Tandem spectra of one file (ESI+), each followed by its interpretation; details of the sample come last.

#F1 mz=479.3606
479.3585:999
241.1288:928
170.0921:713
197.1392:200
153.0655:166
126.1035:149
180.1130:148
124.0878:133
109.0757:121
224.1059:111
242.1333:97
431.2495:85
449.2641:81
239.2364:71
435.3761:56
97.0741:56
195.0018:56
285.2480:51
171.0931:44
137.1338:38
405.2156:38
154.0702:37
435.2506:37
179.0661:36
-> Ion formula C26H47N4O4+; adduct and structure open. Class: Carboxylic acids and derivatives. Estimated probability 0.99. tR 6.2 min.
Peak formulas, by exact mass: 109.0757 C6H9N2+; 124.0878 C6H10N3+; 126.1035 C6H12N3+; 153.0655 C7H9N2O2+; 170.0921 C7H12N3O2+; 180.1130 C9H14N3O+; 197.1392 C9H17N4O+; 224.1059 C13H12N4+•; 479.3585 C26H47N4O4+ precursor

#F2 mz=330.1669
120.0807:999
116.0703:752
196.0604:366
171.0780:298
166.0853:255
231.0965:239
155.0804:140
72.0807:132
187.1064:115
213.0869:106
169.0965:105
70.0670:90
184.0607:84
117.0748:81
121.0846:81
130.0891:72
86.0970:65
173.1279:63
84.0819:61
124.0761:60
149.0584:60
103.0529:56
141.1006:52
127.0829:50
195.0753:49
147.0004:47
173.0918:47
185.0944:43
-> Small ions: 124.0761 C7H10NO+, 120.0807 C8H10N+, 116.0703 C5H10NO2+, 86.0970 C5H12N+, 72.0807 C4H10N+. Formula: undetermined. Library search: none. tR 0.4 min.

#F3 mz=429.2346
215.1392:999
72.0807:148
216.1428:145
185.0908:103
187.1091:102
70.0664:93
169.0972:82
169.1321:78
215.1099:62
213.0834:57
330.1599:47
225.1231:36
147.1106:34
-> Likely formula C19H32N4O7 ([M+H]+, ion C19H33N4O7+). Class: Polypeptides. This scan alone may not settle the call. Estimated probability 0.93. tR 2.3 min.
Peak formulas, by exact mass: 72.0807 C4H10N+; 169.0972 C8H13N2O2+; 213.0834 C4H13N4O6+; 215.1392 C10H19N2O3+
Ranked candidates for C19H32N4O7 [M+H]+: CC(C)C(N)C(=O)NC(CC(=O)O)C(=O)N1CCCC1C(=O)NC(C(=O)O)C(C)C (in silico) 0.15; not listed 0.85

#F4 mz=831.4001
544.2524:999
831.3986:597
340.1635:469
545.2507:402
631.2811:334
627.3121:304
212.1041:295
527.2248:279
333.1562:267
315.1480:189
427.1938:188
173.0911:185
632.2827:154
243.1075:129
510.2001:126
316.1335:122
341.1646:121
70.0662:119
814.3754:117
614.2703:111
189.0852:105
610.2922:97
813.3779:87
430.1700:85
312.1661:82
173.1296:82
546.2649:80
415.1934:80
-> Losses from the precursor: NH3 to 814.3754. Formula: undetermined. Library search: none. tR 3.3 min.

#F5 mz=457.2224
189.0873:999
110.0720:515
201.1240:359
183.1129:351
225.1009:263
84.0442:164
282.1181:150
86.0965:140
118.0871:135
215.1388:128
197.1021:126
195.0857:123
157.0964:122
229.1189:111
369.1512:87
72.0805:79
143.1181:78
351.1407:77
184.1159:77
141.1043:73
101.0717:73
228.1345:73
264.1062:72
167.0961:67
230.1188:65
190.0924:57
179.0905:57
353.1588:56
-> Small ions: 143.1181 C7H15N2O+, 118.0871 C5H12NO2+, 101.0717 C4H9N2O+, 86.0965 C5H12N+, 84.0442 C4H6NO+, 72.0805 C4H10N+. Formula: undetermined. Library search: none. tR 2.7 min.

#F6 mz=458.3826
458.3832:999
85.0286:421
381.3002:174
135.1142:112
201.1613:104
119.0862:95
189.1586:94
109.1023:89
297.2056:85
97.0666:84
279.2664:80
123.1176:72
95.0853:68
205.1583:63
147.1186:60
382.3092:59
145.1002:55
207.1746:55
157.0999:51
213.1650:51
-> Small ions: 123.1176 C9H15+, 119.0862 C9H11+, 95.0853 C7H11+, 85.0286 C4H5O2+. Formula candidates: C26H52NO5+ (50% of fragment height). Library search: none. tR 5.9 min.

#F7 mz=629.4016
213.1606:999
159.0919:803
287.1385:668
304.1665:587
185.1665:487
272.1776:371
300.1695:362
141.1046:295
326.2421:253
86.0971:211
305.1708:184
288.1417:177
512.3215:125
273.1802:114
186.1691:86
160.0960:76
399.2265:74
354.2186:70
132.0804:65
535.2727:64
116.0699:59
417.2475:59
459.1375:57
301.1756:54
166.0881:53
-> Likely formula C33H52N6O6 ([M+H]+, ion C33H53N6O6+). Estimated probability 0.76. tR 4.3 min.
Peak formulas, by exact mass: 86.0971 C5H12N+; 132.0804 C9H10N+; 159.0919 C10H11N2+; 213.1606 C11H21N2O2+; 272.1776 C18H24O2+•; 304.1665 C16H22N3O3+; 326.2421 C15H30N6O2+•; 354.2186 C21H28N3O2+; 417.2475 C17H33N6O6+
Ranked candidates for C33H52N6O6 [M+H]+: CCC(C)C(NC(=O)C(Cc1c[nH]c2ccccc12)NC(=O)C(NC(=O)C(N)C(C)C)C(C)CC)C(=O)NC(C(=O)O)C(C)C (in silico) 0.04; CCC(C)C(N)C(=O)NC(C(=O)NC(C(=O)NC(C(=O)NC(Cc1c[nH]c2ccccc12)C(=O)O)C(C)C)C(C)CC)C(C)C (in silico) 0.04; CCCC(NC(=O)C(NC(=O)C(Cc1c[nH]c2ccccc12)NC(=O)C(CC(C)C)NC(=O)C(N)C(C)C)C(C)CC)C(=O)O (in silico) 0.03; not listed 0.89

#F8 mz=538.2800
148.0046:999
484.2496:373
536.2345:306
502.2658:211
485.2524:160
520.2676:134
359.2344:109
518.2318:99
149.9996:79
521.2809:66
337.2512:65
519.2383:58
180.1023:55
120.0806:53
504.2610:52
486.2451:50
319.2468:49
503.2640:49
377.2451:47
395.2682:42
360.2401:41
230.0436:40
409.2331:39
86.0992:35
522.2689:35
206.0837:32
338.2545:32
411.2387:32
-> Likely formula C26H45NO7S ([M+Na]+, ion C26H45NNaO7S+). Class: Steroids and steroid derivatives. Estimated probability 0.94. tR 4.1 min.
Peak formulas, by exact mass: 120.0806 C8H10N+; 148.0046 C2H7NNaO3S+; 149.9996 C5H5NNaOS+; 180.1023 C10H14NO2+; 319.2468 C21H35S+; 337.2512 C22H34NaO+
Ranked candidates for C26H45NO7S [M+Na]+: taurohyocholic acid, CC(CCC(=O)NCCS(=O)(=O)O)C1CCC2C3C(O)C(O)C4CC(O)CCC4(C)C3CCC12C 0.30; CC(CCC(=O)NCCS(=O)(=O)O)C1CCC2C3C(O)CC4CC(O)CCC4(C)C3C(O)CC12C 0.04; CC(CCC(=O)NCCS(=O)(=O)O)C1CCC2C3CC(O)C4CC(O)CCC4(C)C3CC(O)C12C 0.04; not listed 0.62

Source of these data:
Organism: Acinonyx jubatus
Mass spectrometer: maXis
Study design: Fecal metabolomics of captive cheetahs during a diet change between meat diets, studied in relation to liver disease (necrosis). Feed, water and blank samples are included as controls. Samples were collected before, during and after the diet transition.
Sample: time: DAY 66; method: C18 positive ESI maXis; material: feces; health: healthy
Data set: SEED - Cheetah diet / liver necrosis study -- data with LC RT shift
